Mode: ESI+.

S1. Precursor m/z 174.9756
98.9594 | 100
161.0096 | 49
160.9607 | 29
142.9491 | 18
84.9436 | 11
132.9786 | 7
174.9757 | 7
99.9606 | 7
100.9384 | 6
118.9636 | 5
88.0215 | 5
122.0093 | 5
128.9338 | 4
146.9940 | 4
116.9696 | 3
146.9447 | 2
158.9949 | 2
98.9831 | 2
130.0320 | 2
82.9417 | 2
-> Likely inorganic or metal-containing ion. Elutes at 16.0 min.

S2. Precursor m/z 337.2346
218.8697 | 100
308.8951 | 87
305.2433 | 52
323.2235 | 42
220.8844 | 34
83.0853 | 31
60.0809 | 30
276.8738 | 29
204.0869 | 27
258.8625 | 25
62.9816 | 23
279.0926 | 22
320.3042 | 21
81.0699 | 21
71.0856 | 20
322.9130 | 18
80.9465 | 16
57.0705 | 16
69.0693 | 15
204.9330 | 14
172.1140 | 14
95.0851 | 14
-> Ion formula probably C18H34NaO4+. The call may need more than this one scan. Elutes at 15.9 min.

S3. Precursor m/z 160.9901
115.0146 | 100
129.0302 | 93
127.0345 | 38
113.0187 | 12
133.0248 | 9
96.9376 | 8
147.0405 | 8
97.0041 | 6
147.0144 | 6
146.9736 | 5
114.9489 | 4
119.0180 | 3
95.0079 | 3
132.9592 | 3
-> Reads as magnesium adduct ion (MgC7H5OS+). Elutes at 16.0 min.

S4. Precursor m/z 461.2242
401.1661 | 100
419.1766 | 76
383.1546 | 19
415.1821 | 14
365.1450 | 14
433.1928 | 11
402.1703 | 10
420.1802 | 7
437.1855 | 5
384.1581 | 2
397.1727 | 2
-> Losses from the precursor: C2H4 to 433.1928, C3H6 to 419.1766, C2H6O to 415.1821. Formula candidates: C19H41O8S2+ (score 0.10, explains 67%). Elutes at 16.0 min.

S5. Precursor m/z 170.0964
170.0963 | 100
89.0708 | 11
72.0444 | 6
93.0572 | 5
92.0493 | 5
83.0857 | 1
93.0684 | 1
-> Composition C12H12N+; not identified further. Elutes at 16.0 min.

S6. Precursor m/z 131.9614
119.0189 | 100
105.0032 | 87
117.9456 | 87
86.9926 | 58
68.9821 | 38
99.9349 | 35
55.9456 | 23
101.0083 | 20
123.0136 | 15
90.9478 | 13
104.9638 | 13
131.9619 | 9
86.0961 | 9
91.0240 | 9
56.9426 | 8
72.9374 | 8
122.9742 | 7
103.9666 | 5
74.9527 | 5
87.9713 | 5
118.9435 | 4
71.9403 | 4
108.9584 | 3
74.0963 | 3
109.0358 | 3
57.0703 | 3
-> Losses from the precursor: CH4O to 99.9349. Elutes at 16.0 min.

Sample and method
Species named by the depositors: Mus musculus
Mass spectrometer: Q Exactive HF
Title: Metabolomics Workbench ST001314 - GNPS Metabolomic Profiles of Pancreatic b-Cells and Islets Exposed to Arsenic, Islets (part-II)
